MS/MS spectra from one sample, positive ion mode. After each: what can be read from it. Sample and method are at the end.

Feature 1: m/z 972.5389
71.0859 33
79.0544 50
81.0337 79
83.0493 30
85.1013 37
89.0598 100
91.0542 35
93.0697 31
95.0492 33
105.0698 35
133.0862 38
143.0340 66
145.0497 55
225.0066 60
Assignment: Small ions: 145.0497 C6H9O4+, 143.0340 C6H7O4+, 105.0698 C8H9+, 95.0492 C6H7O+, 93.0697 C7H9+, 91.0542 C7H7+, 89.0598 C4H9O2+, 85.1013 C6H13+, 83.0493 C5H7O+, 81.0337 C5H5O+, 79.0544 C6H7+, 71.0859 C5H11+. It comes off at 355 s.

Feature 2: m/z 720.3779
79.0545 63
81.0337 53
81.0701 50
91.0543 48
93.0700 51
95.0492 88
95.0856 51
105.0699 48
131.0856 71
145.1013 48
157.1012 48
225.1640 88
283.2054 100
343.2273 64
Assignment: Ranked ion formulas (unconfirmed): C34H58NO15+ (score 0.63, explains 100%). If right, neutral C34H54O15, [M+NH4]+. Assuming C34H58NO15+: fragment formulas: 343.2273 C22H31O3+, 283.2054 C20H27O+, 225.1640 C17H21+, 157.1012 C12H13+, 145.1013 C11H13+, 105.0699 C8H9+, 95.0856 C7H11+, 95.0492 C6H7O+, 93.0700 C7H9+, 91.0543 C7H7+, 81.0701 C6H9+, 81.0337 C5H5O+, 79.0545 C6H7+. It comes off at 355 s.

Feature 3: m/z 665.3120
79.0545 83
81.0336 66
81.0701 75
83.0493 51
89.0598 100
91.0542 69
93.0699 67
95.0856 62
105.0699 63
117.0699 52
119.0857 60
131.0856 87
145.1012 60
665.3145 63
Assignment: C32H50NaO13+; most likely C32H50O13 as [M+Na]+. No structure assigned. Another ion of the same compound would help confirm this. Estimated probability 0.71. It comes off at 355 s.
Fragment ions: 79.0545 C6H7+; 81.0336 C5H5O+; 81.0701 C6H9+; 83.0493 C5H7O+; 89.0598 C4H9O2+; 91.0542 C7H7+; 93.0699 C7H9+; 95.0856 C7H11+; 105.0699 C8H9+; 117.0699 C9H9+; 119.0857 C9H11+; 145.1012 C11H13+; 665.3145 precursor

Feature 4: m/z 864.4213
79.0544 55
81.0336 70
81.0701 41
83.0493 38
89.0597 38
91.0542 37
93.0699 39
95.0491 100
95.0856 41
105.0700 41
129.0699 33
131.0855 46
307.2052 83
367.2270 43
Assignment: Small ions: 129.0699 C10H9+, 105.0700 C8H9+, 95.0856 C7H11+, 95.0491 C6H7O+, 93.0699 C7H9+, 91.0542 C7H7+, 89.0597 C4H9O2+, 83.0493 C5H7O+, 81.0701 C6H9+, 81.0336 C5H5O+, 79.0544 C6H7+. It comes off at 355 s.

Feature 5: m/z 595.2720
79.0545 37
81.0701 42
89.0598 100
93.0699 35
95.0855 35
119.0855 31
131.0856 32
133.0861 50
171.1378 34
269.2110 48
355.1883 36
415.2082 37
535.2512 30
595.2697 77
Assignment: Ranked ion formulas (unconfirmed): C28H44NaO12+ (score 0.33, explains 100%). Losses from the precursor: C2H4O2 to 535.2512, C6H12O6 to 415.2082. Small ions: 171.1378 C10H19O2+, 119.0855 C9H11+, 95.0855 C7H11+, 93.0699 C7H9+, 89.0598 C4H9O2+, 81.0701 C6H9+, 79.0545 C6H7+. It comes off at 356 s.

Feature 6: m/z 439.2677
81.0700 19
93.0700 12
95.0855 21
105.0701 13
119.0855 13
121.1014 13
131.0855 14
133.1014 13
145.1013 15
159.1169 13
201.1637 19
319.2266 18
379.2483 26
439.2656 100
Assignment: Ranked ion formulas (unconfirmed): C24H39O7+ (score 0.68, explains 96%). Assuming C24H39O7+: fragments: 379.2483 C22H35O5+, 319.2266 C20H31O3+, 201.1637 C15H21+, 159.1169 C12H15+, 145.1013 C11H13+, 121.1014 C9H13+, 119.0855 C9H11+, 105.0701 C8H9+, 95.0855 C7H11+, 93.0700 C7H9+, 81.0700 C6H9+. Losses from the precursor: C2H4O2 to 379.2483. It comes off at 356 s.

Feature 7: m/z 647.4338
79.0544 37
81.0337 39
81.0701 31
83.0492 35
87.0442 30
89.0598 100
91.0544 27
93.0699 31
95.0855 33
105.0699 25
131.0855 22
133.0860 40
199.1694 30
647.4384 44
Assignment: Ranked ion formulas (unconfirmed): C34H63O11+ (score 0.30, explains 96%). Small ions: 105.0699 C8H9+, 95.0855 C7H11+, 93.0699 C7H9+, 91.0544 C7H7+, 89.0598 C4H9O2+, 87.0442 C4H7O2+, 83.0492 C5H7O+, 81.0701 C6H9+, 81.0337 C5H5O+, 79.0544 C6H7+. It comes off at 356 s.

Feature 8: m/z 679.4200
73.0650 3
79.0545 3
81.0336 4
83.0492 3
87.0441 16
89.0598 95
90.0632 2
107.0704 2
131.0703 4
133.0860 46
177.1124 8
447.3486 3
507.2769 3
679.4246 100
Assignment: Small ions: 89.0598 C4H9O2+, 87.0441 C4H7O2+. It comes off at 357 s.

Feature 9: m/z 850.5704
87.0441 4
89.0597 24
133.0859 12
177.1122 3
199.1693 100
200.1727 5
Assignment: [M+NH4]+ of C40H80O17; best candidate, uncertain: CCCCCCCCCC(=O)OCCOCCOCCOCCOCCOCCOCCOCCOCCOCCOCCOCCOCCOCCOCCO. Class: Fatty Acyls. Estimated probability 0.68. It comes off at 358 s.
Candidates for C40H80O17 [M+NH4]+, with the chance of each: CCCCCCCCCC(=O)OCCOCCOCCOCCOCCOCCOCCOCCOCCOCCOCCOCCOCCOCCOCCO: 0.68; not listed: 0.32
Fragment ions: 89.0597 C4H9O2+; 199.1693 C12H23O2+

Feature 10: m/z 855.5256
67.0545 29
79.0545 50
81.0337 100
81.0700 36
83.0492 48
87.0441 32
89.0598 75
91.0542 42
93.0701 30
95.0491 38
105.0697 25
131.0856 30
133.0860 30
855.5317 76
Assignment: [M+Na]+ of C40H80O17; best candidate, uncertain: CCCCCCCCCC(=O)OCCOCCOCCOCCOCCOCCOCCOCCOCCOCCOCCOCCOCCOCCOCCO. Class: Fatty Acyls. Another ion of the same compound would help confirm this. Estimated probability 0.62. It comes off at 358 s.
Fragment ions: 67.0545 C5H7+; 79.0545 C6H7+; 81.0337 C5H5O+; 81.0700 C6H9+; 83.0492 C5H7O+; 87.0441 C4H7O2+; 89.0598 C4H9O2+; 91.0542 C7H7+; 93.0701 C7H9+; 95.0491 C6H7O+; 105.0697 C8H9+; 855.5317 precursor

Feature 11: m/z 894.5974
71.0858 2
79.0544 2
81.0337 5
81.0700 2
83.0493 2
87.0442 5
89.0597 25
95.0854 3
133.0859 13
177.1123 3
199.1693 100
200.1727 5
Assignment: [M+NH4]+ of C42H84O18; best candidate, uncertain: CCCCCCCCCC(=O)OCCOCCOCCOCCOCCOCCOCCOCCOCCOCCOCCOCCOCCOCCOCCOCCO. This scan alone may not settle the call. Estimated probability 0.51. It comes off at 358 s.
Candidates for C42H84O18 [M+NH4]+, with the chance of each: CCCCCCCCCC(=O)OCCOCCOCCOCCOCCOCCOCCOCCOCCOCCOCCOCCOCCOCCOCCOCCO: 0.51; not listed: 0.49
Fragment ions: 81.0337 C5H5O+; 87.0442 C4H7O2+; 89.0597 C4H9O2+; 199.1693 C12H23O2+

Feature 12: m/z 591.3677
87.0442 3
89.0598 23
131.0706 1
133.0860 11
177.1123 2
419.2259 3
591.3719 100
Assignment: Small ions: 89.0598 C4H9O2+, 87.0442 C4H7O2+. It comes off at 358 s.

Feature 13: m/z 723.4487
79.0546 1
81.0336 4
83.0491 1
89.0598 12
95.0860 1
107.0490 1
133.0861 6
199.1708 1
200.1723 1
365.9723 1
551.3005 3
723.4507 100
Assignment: [M+Na]+ of C34H68O14; best candidate, uncertain: CCCCCCCCCC(=O)OCCOCCOCCOCCOCCOCCOCCOCCOCCOCCOCCOCCO. Class: Fatty Acyls. Another ion of the same compound would help confirm this. Estimated probability 0.70. It comes off at 359 s.
Fragment ions: 79.0546 C6H7+; 81.0336 C5H5O+; 83.0491 C5H7O+; 89.0598 C4H9O2+; 95.0860 C7H11+; 107.0490 C7H7O+; 723.4507 precursor

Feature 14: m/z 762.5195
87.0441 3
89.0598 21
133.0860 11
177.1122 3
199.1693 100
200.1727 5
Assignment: [M+NH4]+ of C36H72O15, probably CCCCCCCCCC(=O)OCCOCCOCCOCCOCCOCCOCCOCCOCCOCCOCCOCCOCCO. Class: Fatty Acyls. Estimated probability 0.72. It comes off at 359 s.
Candidates for C36H72O15 [M+NH4]+, with the chance of each: CCCCCCCCCC(=O)OCCOCCOCCOCCOCCOCCOCCOCCOCCOCCOCCOCCOCCO: 0.72; not listed: 0.28
Fragment ions: 89.0598 C4H9O2+; 199.1693 C12H23O2+

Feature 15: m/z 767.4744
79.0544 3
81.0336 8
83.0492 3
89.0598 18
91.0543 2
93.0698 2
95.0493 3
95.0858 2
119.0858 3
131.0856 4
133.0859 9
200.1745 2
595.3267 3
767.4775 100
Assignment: Best ion formula, uncertain: C36H72NaO15+. Another ion of the same compound would help confirm this. Estimated probability 0.73. It comes off at 359 s.
Fragment ions: 79.0544 C6H7+; 81.0336 C5H5O+; 83.0492 C5H7O+; 89.0598 C4H9O2+; 91.0543 C7H7+; 93.0698 C7H9+; 95.0493 C6H7O+; 95.0858 C7H11+; 119.0858 C9H11+; 767.4775 precursor

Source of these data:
Organism: Homo sapiens
Acquired on: Q Exactive
Extract: 90% methanol
Method: C18 RP-UHPLC Q Exactive positive
Swab type: S1
Material: feces
Title: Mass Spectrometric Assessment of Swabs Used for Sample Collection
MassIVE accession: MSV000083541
